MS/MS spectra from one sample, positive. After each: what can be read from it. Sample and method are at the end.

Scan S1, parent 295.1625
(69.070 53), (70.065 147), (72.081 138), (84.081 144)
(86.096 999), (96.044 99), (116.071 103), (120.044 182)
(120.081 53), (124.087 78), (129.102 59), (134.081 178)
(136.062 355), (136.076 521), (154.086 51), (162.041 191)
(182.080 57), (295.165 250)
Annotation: Likely H-Tyr-Leu-OH, CC(C)CC(NC(=O)C(N)Cc1ccc(O)cc1)C(=O)O or a close isomer (C15H22N2O4, [M+H]+). Class: Carboxylic acids and derivatives. It comes off at 1.7 min.
Chance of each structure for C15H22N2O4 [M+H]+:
0.30 H-Tyr-Ile-OH, CCC(C)C(NC(=O)C(N)Cc1ccc(O)cc1)C(=O)O
0.14 H-Tyr-Leu-OH, CC(C)CC(NC(=O)C(N)Cc1ccc(O)cc1)C(=O)O
0.56 not listed
Peaks:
69.070 C5H9+
70.065 C4H8N+
72.081 C4H10N+
84.081 C5H10N+
86.096 C5H12N+
96.044 C5H6NO+
116.071 C5H10NO2+
120.044 C7H6NO+
120.081 C8H10N+
129.102 C6H13N2O+
134.081 C5H12NO3+
136.076 C8H10NO+
154.086 C8H12NO2+
162.041 C8H6N2O2+•
182.080 C9H12NO3+
295.165 C15H23N2O4+ precursor

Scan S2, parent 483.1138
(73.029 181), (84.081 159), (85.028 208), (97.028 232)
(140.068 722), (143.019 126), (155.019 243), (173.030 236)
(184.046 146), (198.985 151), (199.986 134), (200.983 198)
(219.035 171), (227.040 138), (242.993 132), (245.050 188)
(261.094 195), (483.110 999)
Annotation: Low-mass fragments fit 85.028 C4H5O2+, 84.081 C5H10N+, 73.029 C3H5O2+. No confident formula. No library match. It comes off at 0.3 min.

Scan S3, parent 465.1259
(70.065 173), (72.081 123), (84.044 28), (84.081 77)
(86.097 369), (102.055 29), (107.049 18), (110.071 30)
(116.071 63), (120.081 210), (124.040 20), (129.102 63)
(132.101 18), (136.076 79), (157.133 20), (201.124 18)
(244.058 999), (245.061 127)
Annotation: Low-mass fragments fit 120.081 C8H10N+, 116.071 C5H10NO2+, 86.097 C5H12N+, 84.081 C5H10N+, 72.081 C4H10N+, 70.065 C4H8N+. Ranked ion formulas (unconfirmed): C20H25N4O5S2+ (100% of fragment height). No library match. It comes off at 2.3 min.

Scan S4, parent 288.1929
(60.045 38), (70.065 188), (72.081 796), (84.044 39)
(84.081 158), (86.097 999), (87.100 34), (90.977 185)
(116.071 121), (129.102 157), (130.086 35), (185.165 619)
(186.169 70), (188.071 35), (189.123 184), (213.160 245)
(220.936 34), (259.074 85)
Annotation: Tentatively Ile-Val-Gly, CCC(C)C(N)C(=O)NC(C(=O)NCC(=O)O)C(C)C or a related isomer (C13H25N3O4, [M+H]+). Class: Polypeptides. It comes off at 0.7 min.
Chance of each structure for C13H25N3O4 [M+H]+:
0.43 Ile-Val-Gly, CCC(C)C(N)C(=O)NC(C(=O)NCC(=O)O)C(C)C
0.04 Val-Ile-Gly, CCC(C)C(NC(=O)C(N)C(C)C)C(=O)NCC(=O)O
0.53 not listed
Peaks:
70.065 C4H8N+
72.081 C4H10N+
84.081 C5H10N+
86.097 C5H12N+
116.071 C5H10NO2+
129.102 C6H13N2O+
185.165 C10H21N2O+
189.123 C8H17N2O3+ loss of C5H9NO
213.160 C11H21N2O2+ loss of C2H5NO2

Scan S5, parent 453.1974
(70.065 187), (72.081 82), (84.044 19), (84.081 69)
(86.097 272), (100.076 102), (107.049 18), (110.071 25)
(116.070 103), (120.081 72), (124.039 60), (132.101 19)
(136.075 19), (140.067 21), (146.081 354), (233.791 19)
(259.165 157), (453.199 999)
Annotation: C23H30N2NaO6+; most likely C23H30N2O6 as [M+Na]+. No structure assigned. Another ion of the same compound would help confirm this. It comes off at 2.6 min.
Peaks:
70.065 C4H8N+
72.081 C4H10N+
84.044 C4H6NO+
84.081 C5H10N+
86.097 C5H12N+
100.076 C5H10NO+
107.049 C7H7O+
116.070 C5H10NO2+
120.081 C8H10N+
124.039 C6H6NO2+
132.101 C6H14NO2+
136.075 C8H10NO+
140.067 C5H11NNaO2+
146.081 C6H12NO3+
453.199 C23H30N2NaO6+ precursor

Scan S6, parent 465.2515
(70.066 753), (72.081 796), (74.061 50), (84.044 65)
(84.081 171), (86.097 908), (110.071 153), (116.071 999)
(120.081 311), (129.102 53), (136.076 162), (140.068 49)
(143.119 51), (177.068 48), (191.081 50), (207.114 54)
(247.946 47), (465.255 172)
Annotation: Low-mass fragments fit 143.119 C7H15N2O+, 120.081 C8H10N+, 116.071 C5H10NO2+, 86.097 C5H12N+, 84.081 C5H10N+, 84.044 C4H6NO+, 72.081 C4H10N+, 70.066 C4H8N+. No confident formula. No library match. It comes off at 2.4 min.

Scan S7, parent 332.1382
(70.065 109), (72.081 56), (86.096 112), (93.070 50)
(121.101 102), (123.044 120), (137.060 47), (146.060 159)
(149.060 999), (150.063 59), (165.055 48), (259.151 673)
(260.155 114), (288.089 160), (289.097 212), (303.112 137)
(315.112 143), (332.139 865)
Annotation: Precursor loses NH3 to 315.112. Low-mass fragments fit 121.101 C9H13+, 86.096 C5H12N+, 72.081 C4H10N+, 70.065 C4H8N+. No confident formula. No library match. It comes off at 2.6 min.

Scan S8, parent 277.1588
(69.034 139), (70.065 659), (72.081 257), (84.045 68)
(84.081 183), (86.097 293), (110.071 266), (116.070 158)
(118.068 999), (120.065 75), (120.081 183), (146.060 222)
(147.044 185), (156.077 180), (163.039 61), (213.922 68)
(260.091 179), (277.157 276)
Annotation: C12H25N2O3S+; most likely C12H24N2O3S as [M+H]+. No structure assigned. Class: Carboxylic acids and derivatives. It comes off at 1.8 min.
Peaks:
69.034 C4H5O+
70.065 C4H8N+
72.081 C4H10N+
84.045 C4H6NO+
84.081 C5H10N+
86.097 C5H12N+
116.070 C5H10NO2+
118.068 C5H12NS+
120.065 C4H10NO3+
120.081 C8H10N+
146.060 C9H8NO+
147.044 C9H7O2+
277.157 C12H25N2O3S+ precursor

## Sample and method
Organism or sample type: Mus musculus
MS platform: Q Exactive
Preparation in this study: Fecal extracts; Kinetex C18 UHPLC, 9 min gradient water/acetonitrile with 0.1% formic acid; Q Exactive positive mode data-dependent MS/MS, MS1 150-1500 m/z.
Method: C18 UHPLC, Q Exactive, positive mode
Strain: C57BL/6N
Material: feces
Dataset: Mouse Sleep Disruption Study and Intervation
